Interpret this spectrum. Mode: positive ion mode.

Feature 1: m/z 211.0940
60.0567,43  81.0336,135 [C5H5O+]  81.0698,58 [C6H9+]  83.0489,58 [C5H7O+]  83.0854,60 [C6H11+]  93.0700,63 [C7H9+]  95.0858,67 [C7H11+]  97.0648,122 [C6H9O+]  105.0700,85 [C8H9+]  133.1008,80  147.1169,216  169.1010,94  181.0209,55  193.1215,89  211.0942,1000 [C9H16NaO4+ precursor]
What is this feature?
Ion formula probably C9H16NaO4+. This spectrum alone may not be enough to confirm it. RT 195 s.

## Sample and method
Organism: Mus musculus
MS platform: Q Exactive
Study design: Male C57BL/6N mice were immunized with heat-killed Mycobacterium vaccae or vehicle, then kept under normal light:dark cycles or chronic disruption of rhythms, with some exposed to social defeat. Fecal metabolomes were profiled by LC-MS/MS on days -1, 48 and 62 to test effects of immunization and rhythm disruption.
Run details: social defeat: SD; treatment: vehicle (borate-buffered saline); setting: chronic disruption of rhythms; strain: C57BL/6N; material: feces; latitude and longitude as deposited: 40.10 N, 107.25 W; time: day 48; method: C18 reverse phase, positive mode, Q Exactive
Data set: ONR Primary - Stool
